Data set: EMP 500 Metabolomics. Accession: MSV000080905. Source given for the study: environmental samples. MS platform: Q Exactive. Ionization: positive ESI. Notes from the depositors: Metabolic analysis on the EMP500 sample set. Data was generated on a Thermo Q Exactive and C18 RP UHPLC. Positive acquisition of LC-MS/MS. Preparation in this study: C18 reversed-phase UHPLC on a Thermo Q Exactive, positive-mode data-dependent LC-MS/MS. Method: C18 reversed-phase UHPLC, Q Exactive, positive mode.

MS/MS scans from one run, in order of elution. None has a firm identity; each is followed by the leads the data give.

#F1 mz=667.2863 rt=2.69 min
strong (>30%): 145.0283 [C9H5O2+] 177.0544 [C10H9O3+] 181.0494 [C9H9O4+] 208.0728 [C11H12O4+•] 225.0755 [C11H13O5+] 226.0835 [C11H14O5+•]
medium (5-30%): 72.0812 [C4H10N+] 95.0157 137.0594 [C8H9O2+] 147.0468 155.0710 [C8H11O3+] 165.0546 [C9H9O3+] 167.0706 [C9H11O3+] 175.0396 [C10H7O3+] 180.0786 187.0395 [C11H7O3+] 193.0503 [C10H9O4+] 201.0554 [C12H9O3+] 206.1180 [C12H16NO2+] 207.0653 [C11H11O4+] 209.0813 [C11H13O4+] 219.0653 [C12H11O4+] 267.1711 [C14H23N2O3+] 369.0963 [C20H17O7+] 383.1142 [C21H19O7+] 401.1223 [C21H21O8+]
weak (<5%): 182.0537 339.1242 [C20H19O5+]
Tentative composition C35H43N2O11+. This scan alone may not settle the call. (p = 0.61)

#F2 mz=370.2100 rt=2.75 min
strong (>30%): 89.0597 144.0808 [C10H10N+] 325.1540 [C19H21N2O3+ (loss of C2H7N)]
medium (5-30%): 73.0288 [C3H5O2+] 87.0443 [C4H7O2+] 133.0858 161.1073 [C10H13N2+] 177.1127
Tentative composition C21H28N3O3+. (p = 0.72).
Candidates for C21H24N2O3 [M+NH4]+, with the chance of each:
O=C(CCCCc1ccc(O)c(O)c1)NCCc1c[nH]c2ccccc12 (in silico), p=0.15
none of these, p=0.85

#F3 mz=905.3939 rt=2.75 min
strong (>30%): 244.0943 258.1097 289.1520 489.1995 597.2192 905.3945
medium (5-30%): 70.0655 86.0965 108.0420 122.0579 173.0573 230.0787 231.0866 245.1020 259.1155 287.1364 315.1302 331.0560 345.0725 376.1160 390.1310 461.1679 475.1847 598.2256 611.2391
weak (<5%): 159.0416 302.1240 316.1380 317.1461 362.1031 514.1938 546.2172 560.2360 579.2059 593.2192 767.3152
Small ions: 86.0965 C5H12N+, 70.0655 C4H8N+. No confident formula. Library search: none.

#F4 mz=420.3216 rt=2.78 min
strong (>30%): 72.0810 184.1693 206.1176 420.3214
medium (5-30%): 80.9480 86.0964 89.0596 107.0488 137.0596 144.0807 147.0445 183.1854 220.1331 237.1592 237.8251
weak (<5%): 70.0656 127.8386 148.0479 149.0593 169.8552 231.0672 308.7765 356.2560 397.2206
Ranked ion formulas (unconfirmed): C24H42N3O3+ 0.63. If right, neutral C24H41N3O3, [M+H]+. If C24H42N3O3+: fragments: 237.1592 C13H21N2O2+, 220.1331 C13H18NO2+, 206.1176 C12H16NO2+, 184.1693 C11H22NO+, 183.1854 C11H23N2+, 149.0593 C9H9O2+, 147.0445 C9H7O2+, 144.0807 C10H10N+, 137.0596 C8H9O2+, 107.0488 C7H7O+, 86.0964 C5H12N+, 72.0810 C4H10N+, 70.0656 C4H8N+. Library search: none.

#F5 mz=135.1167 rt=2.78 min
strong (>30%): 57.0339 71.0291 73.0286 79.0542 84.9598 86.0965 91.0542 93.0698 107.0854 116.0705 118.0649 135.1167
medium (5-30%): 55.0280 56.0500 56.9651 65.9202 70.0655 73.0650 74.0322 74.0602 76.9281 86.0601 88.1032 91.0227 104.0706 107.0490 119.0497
Precursor loses C2H4 to 107.0854, C3H6 to 93.0698, C4H8 to 79.0542. Small ions: 107.0854 C8H11+, 93.0698 C7H9+, 91.0542 C7H7+, 79.0542 C6H7+. No confident formula. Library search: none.

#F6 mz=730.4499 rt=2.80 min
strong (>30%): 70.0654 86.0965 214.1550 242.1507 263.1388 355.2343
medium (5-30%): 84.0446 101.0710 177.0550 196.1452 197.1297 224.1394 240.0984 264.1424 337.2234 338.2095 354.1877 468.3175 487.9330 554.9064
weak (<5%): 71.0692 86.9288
Small ions: 101.0710 C4H9N2O+, 86.0965 C5H12N+, 84.0446 C4H6NO+, 70.0654 C4H8N+. No confident formula. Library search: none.

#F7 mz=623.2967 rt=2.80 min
strong (>30%): 137.0597 [C8H9O2+] 177.0546 [C10H9O3+]
medium (5-30%): 145.0284 [C9H5O2+] 181.0859 [C10H13O3+]
Tentative composition C30H49NaO10P+. Another ion of the same compound would help confirm this. (p = 0.53)

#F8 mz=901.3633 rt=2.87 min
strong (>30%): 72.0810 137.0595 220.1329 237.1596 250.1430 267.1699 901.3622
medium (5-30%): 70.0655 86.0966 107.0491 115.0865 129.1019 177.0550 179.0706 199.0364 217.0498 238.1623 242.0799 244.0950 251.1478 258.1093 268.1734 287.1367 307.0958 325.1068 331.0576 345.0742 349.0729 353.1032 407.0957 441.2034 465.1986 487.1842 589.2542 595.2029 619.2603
Small ions: 115.0865 C5H11N2O+, 107.0491 C7H7O+, 86.0966 C5H12N+, 72.0810 C4H10N+, 70.0655 C4H8N+. No confident formula. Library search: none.

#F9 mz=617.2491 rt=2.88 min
strong (>30%): 137.0596 [C8H9O2+] 201.0543 [C12H9O3+] 256.0601 [C14H10NO4+] 298.1064 [C17H16NO4+] 315.1329 [C17H19N2O4+] 439.1861 [C24H27N2O6+]
medium (5-30%): 72.0810 [C4H10N+] 169.0970 [C8H13N2O2+] 202.0578 257.0633 297.1229 [C17H17N2O3+] 299.1098 316.1367 323.0908 [C19H15O5+] 422.1595 [C24H24NO6+] 440.1893 493.1966 [C27H29N2O7+] 617.2496 [C34H37N2O9+ (precursor)]
weak (<5%): 179.0702 [C10H11O3+] 291.0643 [C18H11O4+]
C34H37N2O9+; most likely C34H36N2O9 as [M+H]+. No structure assigned. (p = 0.82)

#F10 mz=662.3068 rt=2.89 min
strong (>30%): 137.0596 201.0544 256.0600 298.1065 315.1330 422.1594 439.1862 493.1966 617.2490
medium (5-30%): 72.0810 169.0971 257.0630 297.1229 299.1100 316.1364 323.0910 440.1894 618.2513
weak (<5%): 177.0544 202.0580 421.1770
Precursor loses C2H7N to 617.2490. Small ions: 169.0971 C8H13N2O2+, 72.0810 C4H10N+. No confident formula. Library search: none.

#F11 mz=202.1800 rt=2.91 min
strong (>30%): 57.0704 [C4H9+] 58.0655 [C3H8N+] 76.0759 [C3H10NO+]
medium (5-30%): 55.0548 [C4H7+] 83.0856 [C6H11+] 84.9599 86.0965 [C5H12N+] 97.1010 [C7H13+] 107.0857 [C8H11+ (loss of C3H13NO2)] 125.0960 [C8H13O+ (loss of C3H11NO)] 127.1115 [C8H15O+ (loss of C3H9NO)] 156.1753 [C10H22N+ (loss of CH2O2)] 162.0075 174.0760 184.1694 [C11H22NO+ (loss of H2O)] 202.1798 [C11H24NO2+ (precursor)]
Tentatively N-(2-hydroxypropyl)octanamide, CCCCCCCC(=O)NCC(C)O (C11H23NO2, [M+H]+). (p = 0.58).
Candidates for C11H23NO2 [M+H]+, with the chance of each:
N-(2-hydroxypropyl)octanamide, CCCCCCCC(=O)NCC(C)O, p=0.58
none of these, p=0.42

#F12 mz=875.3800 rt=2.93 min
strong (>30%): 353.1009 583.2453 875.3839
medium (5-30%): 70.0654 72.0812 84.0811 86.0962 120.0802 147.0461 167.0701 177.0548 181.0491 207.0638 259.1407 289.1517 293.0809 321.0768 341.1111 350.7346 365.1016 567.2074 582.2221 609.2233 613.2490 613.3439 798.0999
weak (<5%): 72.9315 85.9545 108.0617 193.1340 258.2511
Small ions: 120.0802 C8H10N+, 86.0962 C5H12N+, 84.0811 C5H10N+, 72.0812 C4H10N+, 70.0654 C4H8N+. No confident formula. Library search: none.

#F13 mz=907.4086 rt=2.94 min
strong (>30%): 244.0959 [C14H14NO3+] 289.1515 504.1845 641.2444 907.4023 [C48H60N4NaO12+ (precursor)]
medium (5-30%): 52.0364 68.9513 70.0652 [C4H8N+] 72.0814 [C4H10N+] 79.0918 84.0811 [C5H10N+] 115.9320 129.1022 [C6H13N2O+] 137.0687 [C5H10N2NaO+] 173.0578 [C9H10NaO2+] 177.0550 [C10H9O3+] 231.0849 258.1094 287.1382 [C16H19N2O3+] 394.9920 408.3052 [C19H42N3O6+] 548.2365 562.2413 725.1003
Tentative composition C48H60N4NaO12+. Another ion of the same compound would help confirm this. (p = 0.55)

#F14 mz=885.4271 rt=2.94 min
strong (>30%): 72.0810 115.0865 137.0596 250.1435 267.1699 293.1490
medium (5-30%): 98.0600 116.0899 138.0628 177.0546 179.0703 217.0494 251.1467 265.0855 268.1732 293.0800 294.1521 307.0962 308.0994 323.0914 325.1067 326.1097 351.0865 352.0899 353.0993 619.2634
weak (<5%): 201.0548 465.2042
Small ions: 115.0865 C5H11N2O+, 98.0600 C5H8NO+, 72.0810 C4H10N+. No confident formula. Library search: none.

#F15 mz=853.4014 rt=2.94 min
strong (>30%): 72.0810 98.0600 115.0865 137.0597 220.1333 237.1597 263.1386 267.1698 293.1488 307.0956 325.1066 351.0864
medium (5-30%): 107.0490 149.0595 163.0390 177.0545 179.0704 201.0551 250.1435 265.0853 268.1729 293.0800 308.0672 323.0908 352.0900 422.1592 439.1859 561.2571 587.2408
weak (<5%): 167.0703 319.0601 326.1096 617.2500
Small ions: 115.0865 C5H11N2O+, 72.0810 C4H10N+. No confident formula. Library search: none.
